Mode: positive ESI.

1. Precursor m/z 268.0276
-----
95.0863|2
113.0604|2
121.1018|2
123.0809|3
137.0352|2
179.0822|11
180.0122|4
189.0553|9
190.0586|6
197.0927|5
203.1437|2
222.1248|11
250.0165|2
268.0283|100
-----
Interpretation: Ion formula probably C11H10NO5S+. This ion alone may not settle the call. Eluted at 12.1 min.

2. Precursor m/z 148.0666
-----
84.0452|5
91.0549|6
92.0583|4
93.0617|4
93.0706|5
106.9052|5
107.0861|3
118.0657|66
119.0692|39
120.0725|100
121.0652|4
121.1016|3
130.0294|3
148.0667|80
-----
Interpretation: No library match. No confident formula. Neutral losses: CO to 120.0725. Eluted at 12.1 min.

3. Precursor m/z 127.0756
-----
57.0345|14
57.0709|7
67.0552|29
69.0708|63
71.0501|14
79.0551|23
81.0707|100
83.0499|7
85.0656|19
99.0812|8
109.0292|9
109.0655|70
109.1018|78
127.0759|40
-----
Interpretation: Ion C7H11O2+, likely [M+H]+ of C7H10O2; structure open. Confidence 0.87. Eluted at 12.1 min.
Fragment ions: m/z 57.0345 C3H5O+ (loss of C4H6O); m/z 57.0709 C4H9+ (loss of C3H2O2); m/z 67.0552 C5H7+ (loss of C2H4O2); m/z 69.0708 C5H9+ (loss of C2H2O2); m/z 71.0501 C4H7O+ (loss of C3H4O); m/z 79.0551 C6H7+ (loss of CH4O2); m/z 81.0707 C6H9+ (loss of CH2O2); m/z 83.0499 C5H7O+ (loss of C2H4O); m/z 85.0656 C5H9O+ (loss of C2H2O); m/z 99.0812 C6H11O+ (loss of CO); m/z 109.0655 C7H9O+ (loss of H2O); m/z 127.0759 precursor

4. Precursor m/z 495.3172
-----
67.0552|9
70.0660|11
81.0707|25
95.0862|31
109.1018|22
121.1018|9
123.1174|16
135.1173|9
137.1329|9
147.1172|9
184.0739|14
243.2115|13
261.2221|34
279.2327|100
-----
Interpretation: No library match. No confident formula. Fragments with one fitting formula: 147.1172 C11H15+, 137.1329 C10H17+, 135.1173 C10H15+, 123.1174 C9H15+, 121.1018 C9H13+, 109.1018 C8H13+, 95.0862 C7H11+, 81.0707 C6H9+, 70.0660 C4H8N+, 67.0552 C5H7+. Eluted at 12.1 min.

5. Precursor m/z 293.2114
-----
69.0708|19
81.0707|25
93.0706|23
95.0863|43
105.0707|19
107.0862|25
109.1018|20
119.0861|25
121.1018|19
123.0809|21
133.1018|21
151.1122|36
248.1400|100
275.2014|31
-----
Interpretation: Ion formula C18H29O3+; adduct and structure open. Confidence 1.00. Eluted at 12.1 min.
Fragment ions: m/z 69.0708 C5H9+; m/z 81.0707 C6H9+; m/z 93.0706 C7H9+; m/z 95.0863 C7H11+ (loss of C11H18O3); m/z 105.0707 C8H9+ (loss of C10H20O3); m/z 107.0862 C8H11+ (loss of C10H18O3); m/z 109.1018 C8H13+ (loss of C10H16O3); m/z 119.0861 C9H11+ (loss of C9H18O3); m/z 121.1018 C9H13+ (loss of C9H16O3); m/z 123.0809 C8H11O+ (loss of C10H18O2); m/z 133.1018 C10H13+ (loss of C8H16O3); m/z 151.1122 C10H15O+ (loss of C8H14O2); m/z 275.2014 C18H27O2+ (loss of H2O)
Structure candidates for C18H28O3 [M+H]+, most likely first: 12,13(S)-EOTrE, CCC=CCC1OC1=CC=CCCCCCCCC(=O)O (0.06); FA 18:4+1O, CCC=CCC1C(=O)C=CC1CCCCCCCC(=O)O (0.03); other (0.91)

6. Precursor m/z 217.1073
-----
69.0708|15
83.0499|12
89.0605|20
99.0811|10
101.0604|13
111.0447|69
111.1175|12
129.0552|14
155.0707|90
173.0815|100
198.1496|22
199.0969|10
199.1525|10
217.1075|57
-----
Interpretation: Ion C10H17O5+, likely [M+H]+ of C10H16O5; structure open. Confidence 0.70. Eluted at 12.1 min.
Fragment ions: m/z 69.0708 C5H9+ (loss of C5H8O5); m/z 83.0499 C5H7O+ (loss of C5H10O4); m/z 89.0605 C4H9O2+ (loss of C6H8O3); m/z 99.0811 C6H11O+ (loss of C4H6O4); m/z 101.0604 C5H9O2+ (loss of C5H8O3); m/z 111.0447 C6H7O2+ (loss of C4H10O3); m/z 111.1175 C8H15+ (loss of C2H2O5); m/z 129.0552 C6H9O3+ (loss of C4H8O2); m/z 155.0707 C8H11O3+ (loss of C2H6O2); m/z 173.0815 C8H13O4+ (loss of C2H4O); m/z 199.0969 C10H15O4+ (loss of H2O); m/z 217.1075 precursor
Structure candidates, most likely first: Lactone G (AA-DEG), O=C1CCCCC(=O)OCCOCCO1 as [M+H]+ (0.30); bis(2-hydroxyethyl) hexanedioate, O=C(CCCCC(=O)OCCO)OCCO as [M+H-H2O]+ (0.10); 6-[2-(2-hydroxyethoxy)ethoxy]-6-oxohexanoic acid, O=C(O)CCCCC(=O)OCCOCCO as [M+H-H2O]+ (0.09); other (0.51)

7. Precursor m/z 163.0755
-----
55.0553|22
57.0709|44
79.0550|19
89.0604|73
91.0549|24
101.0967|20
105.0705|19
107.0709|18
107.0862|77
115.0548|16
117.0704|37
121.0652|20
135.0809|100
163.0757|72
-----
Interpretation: Ion formula C10H11O2+; adduct and structure open. This scan alone may not settle the call. Confidence 0.92. Eluted at 12.1 min.
Fragment ions: m/z 55.0553 C4H7+ (loss of C6H4O2); m/z 79.0550 C6H7+ (loss of C4H4O2); m/z 91.0549 C7H7+ (loss of C3H4O2); m/z 105.0705 C8H9+ (loss of C2H2O2); m/z 107.0862 C8H11+ (loss of C2O2); m/z 115.0548 C9H7+ (loss of CH4O2); m/z 117.0704 C9H9+ (loss of CH2O2); m/z 121.0652 C8H9O+ (loss of C2H2O); m/z 135.0809 C9H11O+ (loss of CO); m/z 163.0757 precursor

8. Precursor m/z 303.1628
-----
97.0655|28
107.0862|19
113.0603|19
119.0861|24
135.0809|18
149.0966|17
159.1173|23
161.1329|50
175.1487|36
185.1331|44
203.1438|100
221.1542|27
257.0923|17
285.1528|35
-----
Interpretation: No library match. Tentative formulas, best first: C15H27O4S+ 0.85; C18H24ClN2+ 0.15. The first would be C15H26O4S as [M+H]+. Assuming C15H27O4S+: fragments: 285.1528 C15H25O3S+, 221.1542 C14H21O2+, 203.1438 C14H19O+, 185.1331 C14H17+, 175.1487 C13H19+, 161.1329 C12H17+, 159.1173 C12H15+, 149.0966 C10H13O+, 135.0809 C9H11O+, 119.0861 C9H11+, 113.0603 C6H9O2+, 107.0862 C8H11+, 97.0655 C6H9O+. Neutral losses: H2O to 285.1528. Eluted at 12.1 min.

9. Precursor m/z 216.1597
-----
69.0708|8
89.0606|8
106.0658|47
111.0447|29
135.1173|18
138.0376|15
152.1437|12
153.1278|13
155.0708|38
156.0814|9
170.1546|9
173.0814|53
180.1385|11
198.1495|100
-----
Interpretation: Ion C11H22NO3+, likely [M+H]+ of C11H21NO3; structure open. Confidence 0.75. Eluted at 12.1 min.
Fragment ions: m/z 69.0708 C5H9+ (loss of C6H13NO3); m/z 106.0658 C7H8N+ (loss of C4H14O3); m/z 111.0447 C6H7O2+ (loss of C5H15NO); m/z 135.1173 C10H15+ (loss of CH7NO3); m/z 152.1437 C10H18N+ (loss of CH2O2 + H2O); m/z 153.1278 C10H17O+ (loss of CH5NO2); m/z 170.1546 C10H20NO+ (loss of CH2O2); m/z 180.1385 C11H18NO+ (loss of 2 H2O); m/z 198.1495 C11H20NO2+ (loss of H2O)

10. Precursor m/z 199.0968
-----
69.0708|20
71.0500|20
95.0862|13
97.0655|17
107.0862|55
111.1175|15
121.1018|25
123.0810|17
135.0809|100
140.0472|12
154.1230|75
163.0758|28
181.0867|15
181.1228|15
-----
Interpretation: Ion C10H15O4+, likely [M+H]+ of C10H14O4; structure open. Confidence 0.88. Eluted at 12.1 min.
Fragment ions: m/z 69.0708 C5H9+ (loss of C5H6O4); m/z 71.0500 C4H7O+ (loss of C6H8O3); m/z 95.0862 C7H11+ (loss of C3H4O4); m/z 97.0655 C6H9O+ (loss of C4H6O3); m/z 107.0862 C8H11+ (loss of C2H4O4); m/z 111.1175 C8H15+ (loss of C2O4); m/z 121.1018 C9H13+ (loss of CH2O4); m/z 123.0810 C8H11O+ (loss of C2H4O3); m/z 135.0809 C9H11O+ (loss of CH2O2 + H2O); m/z 140.0472 C7H8O3+•; m/z 163.0758 C10H11O2+ (loss of 2 H2O); m/z 181.0867 C10H13O3+ (loss of H2O)

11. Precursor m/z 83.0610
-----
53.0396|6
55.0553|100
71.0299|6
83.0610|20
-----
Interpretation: Ion C4H7N2+, likely [M+H]+ of C4H6N2; structure open. Eluted at 12.1 min.

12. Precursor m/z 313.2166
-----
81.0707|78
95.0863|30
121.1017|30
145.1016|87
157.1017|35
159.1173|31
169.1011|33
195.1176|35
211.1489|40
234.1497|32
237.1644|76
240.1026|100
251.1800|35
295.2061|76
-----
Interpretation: Ion formula C21H29O2+; adduct and structure open. Confidence 1.00. Eluted at 12.2 min.
Fragment ions: m/z 81.0707 C6H9+; m/z 95.0863 C7H11+; m/z 121.1017 C9H13+ (loss of C12H16O2); m/z 145.1016 C11H13+ (loss of C10H16O2); m/z 157.1017 C12H13+ (loss of C9H16O2); m/z 159.1173 C12H15+ (loss of C9H14O2); m/z 169.1011 C13H13+ (loss of C8H16O2); m/z 195.1176 C15H15+ (loss of C6H14O2); m/z 211.1489 C16H19+ (loss of C5H10O2); m/z 237.1644 C18H21+ (loss of C3H8O2); m/z 251.1800 C19H23+ (loss of C2H6O2); m/z 295.2061 C21H27O+ (loss of H2O)

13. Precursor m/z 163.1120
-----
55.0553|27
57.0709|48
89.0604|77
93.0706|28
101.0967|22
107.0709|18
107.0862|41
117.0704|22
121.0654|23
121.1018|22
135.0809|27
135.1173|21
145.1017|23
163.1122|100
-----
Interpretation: Ion formula C11H15O+; adduct and structure open. Confidence 1.00. Eluted at 12.2 min.
Fragment ions: m/z 55.0553 C4H7+ (loss of C7H8O); m/z 57.0709 C4H9+ (loss of C7H6O); m/z 93.0706 C7H9+ (loss of C4H6O); m/z 107.0862 C8H11+ (loss of C3H4O); m/z 117.0704 C9H9+ (loss of C2H6O); m/z 121.0654 C8H9O+ (loss of C3H6); m/z 121.1018 C9H13+ (loss of C2H2O); m/z 135.0809 C9H11O+ (loss of C2H4); m/z 135.1173 C10H15+ (loss of CO); m/z 145.1017 C11H13+ (loss of H2O); m/z 163.1122 precursor

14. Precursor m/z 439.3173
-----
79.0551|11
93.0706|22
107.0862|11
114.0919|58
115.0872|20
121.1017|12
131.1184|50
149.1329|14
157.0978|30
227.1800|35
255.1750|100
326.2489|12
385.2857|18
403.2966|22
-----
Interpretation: Ion C24H43N2O5+, likely [M+H]+ of C24H42N2O5; structure open. Confidence 0.86. Eluted at 12.2 min.
Fragment ions: m/z 79.0551 C6H7+; m/z 93.0706 C7H9+; m/z 107.0862 C8H11+; m/z 114.0919 C6H12NO+; m/z 115.0872 C5H11N2O+; m/z 121.1017 C9H13+; m/z 131.1184 C6H15N2O+; m/z 149.1329 C11H17+; m/z 157.0978 C7H13N2O2+; m/z 227.1800 C17H23+; m/z 326.2489 C22H32NO+ (loss of C2H11NO4); m/z 385.2857 C24H37N2O2+ (loss of 3 H2O); m/z 403.2966 C24H39N2O3+ (loss of 2 H2O)

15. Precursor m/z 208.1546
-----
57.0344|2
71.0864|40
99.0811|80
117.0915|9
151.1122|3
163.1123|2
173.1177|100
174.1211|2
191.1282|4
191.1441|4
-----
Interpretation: [M+NH4]+ of C9H18O4; best candidate, uncertain: [(2R)-2,3-dihydroxypropyl] hexanoate, CCCCCC(=O)OCC(O)CO. Confidence 0.53. Eluted at 12.2 min.
Fragment ions: m/z 71.0864 C5H11+ (loss of C4H11NO4); m/z 99.0811 C6H11O+ (loss of C3H11NO3); m/z 117.0915 C6H13O2+ (loss of C3H9NO2); m/z 173.1177 C9H17O3+ (loss of H2O + NH3); m/z 191.1282 C9H19O4+ (loss of NH3)
Structure candidates for C9H18O4 [M+NH4]+, most likely first: [(2R)-2,3-dihydroxypropyl] hexanoate, CCCCCC(=O)OCC(O)CO (0.53); other (0.47)

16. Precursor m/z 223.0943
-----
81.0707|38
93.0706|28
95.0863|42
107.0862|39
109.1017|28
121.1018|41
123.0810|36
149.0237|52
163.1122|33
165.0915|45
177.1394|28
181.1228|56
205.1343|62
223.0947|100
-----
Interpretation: Ion formula C10H16NaO4+; adduct and structure open. This ion alone may not settle the call. Confidence 0.98. Eluted at 12.2 min.
Fragment ions: m/z 81.0707 C6H9+ (loss of C4H7NaO4); m/z 93.0706 C7H9+ (loss of C3H7NaO4); m/z 95.0863 C7H11+ (loss of C3H5NaO4); m/z 107.0862 C8H11+ (loss of C2H5NaO4); m/z 109.1017 C8H13+ (loss of C2H3NaO4); m/z 121.1018 C9H13+ (loss of CH3NaO4); m/z 123.0810 C8H11O+ (loss of C2H5NaO3); m/z 165.0915 C10H13O2+ (loss of H3NaO2); m/z 223.0947 precursor

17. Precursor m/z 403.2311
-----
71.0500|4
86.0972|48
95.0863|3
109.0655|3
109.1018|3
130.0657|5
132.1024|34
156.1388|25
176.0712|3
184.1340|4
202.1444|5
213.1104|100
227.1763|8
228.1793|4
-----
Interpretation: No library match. No confident formula. Fragments with one fitting formula: 86.0972 C5H12N+. Commonly read as 86.0972 (leucine or isoleucine immonium), though other structures fit. Eluted at 12.3 min.

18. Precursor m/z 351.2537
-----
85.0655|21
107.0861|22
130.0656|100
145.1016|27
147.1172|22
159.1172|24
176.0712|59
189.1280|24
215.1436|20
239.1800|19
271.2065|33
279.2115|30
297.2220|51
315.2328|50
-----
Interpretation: Ion C21H35O4+, likely [M+H]+ of C21H34O4; structure open. Confidence 0.99. Eluted at 12.3 min.
Fragment ions: m/z 85.0655 C5H9O+; m/z 107.0861 C8H11+; m/z 145.1016 C11H13+; m/z 147.1172 C11H15+; m/z 159.1172 C12H15+ (loss of C9H20O4); m/z 189.1280 C13H17O+ (loss of C8H18O3); m/z 239.1800 C18H23+ (loss of C3H12O4); m/z 271.2065 C19H27O+ (loss of C2H8O3); m/z 279.2115 C21H27+ (loss of H8O4); m/z 297.2220 C21H29O+ (loss of 3 H2O); m/z 315.2328 C21H31O2+ (loss of 2 H2O)

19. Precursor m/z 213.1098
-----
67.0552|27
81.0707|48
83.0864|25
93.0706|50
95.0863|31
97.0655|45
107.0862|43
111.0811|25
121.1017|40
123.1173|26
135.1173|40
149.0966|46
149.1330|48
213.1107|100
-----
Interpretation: Ion C9H18NaO4+, likely [M+Na]+ of C9H18O4; structure open. This ion alone may not settle the call. Confidence 0.89. Eluted at 12.3 min.
Fragment ions: m/z 67.0552 C5H7+ (loss of C4H11NaO4); m/z 81.0707 C6H9+ (loss of C3H9NaO4); m/z 83.0864 C6H11+ (loss of C3H7NaO4); m/z 93.0706 C7H9+ (loss of C2H9NaO4); m/z 95.0863 C7H11+ (loss of C2H7NaO4); m/z 97.0655 C6H9O+ (loss of C3H9NaO3); m/z 107.0862 C8H11+ (loss of CH7NaO4); m/z 111.0811 C7H11O+ (loss of C2H7NaO3); m/z 121.1017 C9H13+ (loss of H5NaO4); m/z 213.1107 precursor

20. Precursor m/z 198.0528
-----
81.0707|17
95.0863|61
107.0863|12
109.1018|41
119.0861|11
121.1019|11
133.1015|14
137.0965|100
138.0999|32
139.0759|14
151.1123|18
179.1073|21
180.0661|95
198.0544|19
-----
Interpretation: Ion formula C10H9NNaO2+; adduct and structure open. This ion alone may not settle the call. Much of the strong signal is not assigned to this ion. Eluted at 12.3 min.

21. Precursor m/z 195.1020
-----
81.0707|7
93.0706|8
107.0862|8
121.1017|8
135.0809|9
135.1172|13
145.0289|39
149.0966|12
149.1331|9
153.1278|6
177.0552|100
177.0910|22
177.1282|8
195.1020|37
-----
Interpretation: Ion C11H15O3+, likely [M+H]+ of C11H14O3; structure open. Much of the strong signal is not assigned to this ion. Eluted at 12.3 min.

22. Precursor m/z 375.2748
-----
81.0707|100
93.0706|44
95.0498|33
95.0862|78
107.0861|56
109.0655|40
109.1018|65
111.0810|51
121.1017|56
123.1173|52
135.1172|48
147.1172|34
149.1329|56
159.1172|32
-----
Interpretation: Ion C20H39O6+, likely [M+H]+ of C20H38O6; structure open. Confidence 0.82. Eluted at 12.3 min.
Fragment ions: m/z 81.0707 C6H9+; m/z 93.0706 C7H9+; m/z 95.0498 C6H7O+; m/z 95.0862 C7H11+; m/z 107.0861 C8H11+; m/z 109.0655 C7H9O+; m/z 109.1018 C8H13+; m/z 111.0810 C7H11O+; m/z 121.1017 C9H13+; m/z 123.1173 C9H15+; m/z 135.1172 C10H15+; m/z 147.1172 C11H15+; m/z 149.1329 C11H17+; m/z 159.1172 C12H15+

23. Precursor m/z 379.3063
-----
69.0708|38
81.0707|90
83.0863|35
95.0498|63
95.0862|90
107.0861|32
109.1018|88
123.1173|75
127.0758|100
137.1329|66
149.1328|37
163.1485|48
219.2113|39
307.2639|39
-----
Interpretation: Ion formula probably C20H43O6+. This ion alone may not settle the call. Confidence 0.86. Eluted at 12.3 min.
Fragment ions: m/z 69.0708 C5H9+; m/z 81.0707 C6H9+; m/z 83.0863 C6H11+; m/z 95.0498 C6H7O+; m/z 95.0862 C7H11+; m/z 107.0861 C8H11+; m/z 109.1018 C8H13+; m/z 123.1173 C9H15+; m/z 127.0758 C7H11O2+; m/z 137.1329 C10H17+; m/z 149.1328 C11H17+; m/z 163.1485 C12H19+; m/z 307.2639 C20H35O2+ (loss of H8O4)

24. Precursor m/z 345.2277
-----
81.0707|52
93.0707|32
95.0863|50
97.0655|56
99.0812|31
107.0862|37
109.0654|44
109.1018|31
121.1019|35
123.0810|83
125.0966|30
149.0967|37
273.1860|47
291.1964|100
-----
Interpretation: Ion C18H33O6+, likely [M+H]+ of C18H32O6; structure open. Confidence 0.86. Eluted at 12.3 min.
Fragment ions: m/z 81.0707 C6H9+; m/z 93.0707 C7H9+; m/z 95.0863 C7H11+; m/z 97.0655 C6H9O+; m/z 99.0812 C6H11O+; m/z 107.0862 C8H11+; m/z 109.0654 C7H9O+; m/z 109.1018 C8H13+; m/z 121.1019 C9H13+; m/z 123.0810 C8H11O+; m/z 125.0966 C8H13O+; m/z 149.0967 C10H13O+ (loss of C8H20O5); m/z 273.1860 C18H25O2+ (loss of H8O4); m/z 291.1964 C18H27O3+ (loss of 3 H2O)
Structure candidates for C18H32O6 [M+H]+, most likely first: delta14-10-PhytoF, CCC(O)C=CC1OC(C(O)CCCCCCCC(=O)O)CC1O (0.07); FA 18:2+4O, CCC(O)C1CC(O)C(C=CC(O)CCCCCCCC(=O)O)O1 (0.06); delta10-13-PhytoF, CCC1OC(C(O)C=CC(O)CCCCCCCC(=O)O)CC1O (0.04); delta14-9-PhytoF, CCC(O)C=CC(O)C1CC(O)C(CCCCCCCC(=O)O)O1 (0.04); other (0.79)

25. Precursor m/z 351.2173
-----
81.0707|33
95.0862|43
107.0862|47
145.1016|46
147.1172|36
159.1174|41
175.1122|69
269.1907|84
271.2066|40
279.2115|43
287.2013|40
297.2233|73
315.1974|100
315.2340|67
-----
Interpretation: Ion C20H31O5+, likely [M+H]+ of C20H30O5; structure open. Confidence 0.79. Eluted at 12.3 min.
Fragment ions: m/z 81.0707 C6H9+; m/z 95.0862 C7H11+; m/z 107.0862 C8H11+; m/z 145.1016 C11H13+; m/z 147.1172 C11H15+; m/z 159.1174 C12H15+ (loss of C8H16O5); m/z 175.1122 C12H15O+ (loss of C8H16O4); m/z 269.1907 C19H25O+ (loss of CH6O4); m/z 271.2066 C19H27O+ (loss of CH4O4); m/z 287.2013 C19H27O2+ (loss of CH2O2 + H2O); m/z 315.1974 C20H27O3+ (loss of 2 H2O)

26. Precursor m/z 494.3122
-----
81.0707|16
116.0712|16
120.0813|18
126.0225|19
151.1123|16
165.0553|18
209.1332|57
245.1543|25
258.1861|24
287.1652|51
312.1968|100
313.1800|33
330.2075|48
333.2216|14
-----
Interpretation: Ion formula probably C27H44NO7+. Confidence 0.73. Eluted at 12.4 min.
Fragment ions: m/z 81.0707 C6H9+; m/z 116.0712 C5H10NO2+; m/z 120.0813 C8H10N+; m/z 151.1123 C10H15O+; m/z 165.0553 C9H9O3+; m/z 209.1332 C16H17+; m/z 245.1543 C16H21O2+; m/z 258.1861 C17H24NO+; m/z 287.1652 C18H23O3+; m/z 330.2075 C20H28NO3+ (loss of C7H16O4); m/z 333.2216 C24H29O+ (loss of C3H15NO6)

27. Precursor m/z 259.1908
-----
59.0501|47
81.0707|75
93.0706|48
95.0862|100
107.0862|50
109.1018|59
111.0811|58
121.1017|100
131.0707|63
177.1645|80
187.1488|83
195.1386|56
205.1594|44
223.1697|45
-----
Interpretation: Ion C14H27O4+, likely [M+H]+ of C14H26O4; structure open. Confidence 0.87. Eluted at 12.4 min.
Fragment ions: m/z 59.0501 C3H7O+; m/z 81.0707 C6H9+ (loss of C8H18O4); m/z 93.0706 C7H9+ (loss of C7H18O4); m/z 95.0862 C7H11+ (loss of C7H16O4); m/z 107.0862 C8H11+ (loss of C6H16O4); m/z 109.1018 C8H13+ (loss of C6H14O4); m/z 111.0811 C7H11O+ (loss of C7H16O3); m/z 121.1017 C9H13+ (loss of C5H14O4); m/z 131.0707 C6H11O3+ (loss of C8H16O); m/z 177.1645 C13H21+ (loss of CH6O4); m/z 187.1488 C14H19+ (loss of H8O4); m/z 195.1386 C12H19O2+ (loss of C2H8O2); m/z 205.1594 C14H21O+ (loss of 3 H2O); m/z 223.1697 C14H23O2+ (loss of 2 H2O)

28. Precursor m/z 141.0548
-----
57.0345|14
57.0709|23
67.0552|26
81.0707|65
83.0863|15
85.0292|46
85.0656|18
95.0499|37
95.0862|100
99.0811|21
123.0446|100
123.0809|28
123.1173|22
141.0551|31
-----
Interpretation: Ion formula C7H9O3+; adduct and structure open. Confidence 1.00. Eluted at 12.4 min.
Fragment ions: m/z 57.0345 C3H5O+ (loss of C4H4O2); m/z 57.0709 C4H9+ (loss of C3O3); m/z 67.0552 C5H7+ (loss of C2H2O3); m/z 85.0292 C4H5O2+ (loss of C3H4O); m/z 85.0656 C5H9O+ (loss of C2O2); m/z 95.0499 C6H7O+ (loss of CH2O2); m/z 123.0446 C7H7O2+ (loss of H2O); m/z 141.0551 precursor

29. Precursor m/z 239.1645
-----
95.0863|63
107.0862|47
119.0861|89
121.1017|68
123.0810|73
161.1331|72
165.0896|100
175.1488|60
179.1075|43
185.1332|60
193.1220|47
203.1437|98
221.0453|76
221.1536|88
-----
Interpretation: Ion C14H23O3+, likely [M+H]+ of C14H22O3; structure open. Confidence 0.85. Eluted at 12.4 min.
Fragment ions: m/z 95.0863 C7H11+ (loss of C7H12O3); m/z 107.0862 C8H11+ (loss of C6H12O3); m/z 119.0861 C9H11+ (loss of C5H12O3); m/z 121.1017 C9H13+ (loss of C5H10O3); m/z 123.0810 C8H11O+ (loss of C6H12O2); m/z 161.1331 C12H17+ (loss of C2H6O3); m/z 175.1488 C13H19+ (loss of CH2O2 + H2O); m/z 179.1075 C11H15O2+ (loss of C3H8O); m/z 185.1332 C14H17+ (loss of 3 H2O); m/z 203.1437 C14H19O+ (loss of 2 H2O); m/z 221.1536 C14H21O2+ (loss of H2O)

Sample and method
Source: Mus musculus
MS platform: Q-Exactive
Study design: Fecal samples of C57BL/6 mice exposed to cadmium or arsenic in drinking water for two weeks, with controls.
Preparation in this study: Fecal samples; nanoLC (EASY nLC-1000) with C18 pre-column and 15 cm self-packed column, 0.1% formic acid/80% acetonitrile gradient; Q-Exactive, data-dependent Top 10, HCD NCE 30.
Material: feces
Method: nanoLC Q-Exactive positive DDA
Time: 2 weeks exposure
Strain: C57BL/6
Medium: drinking water
Title: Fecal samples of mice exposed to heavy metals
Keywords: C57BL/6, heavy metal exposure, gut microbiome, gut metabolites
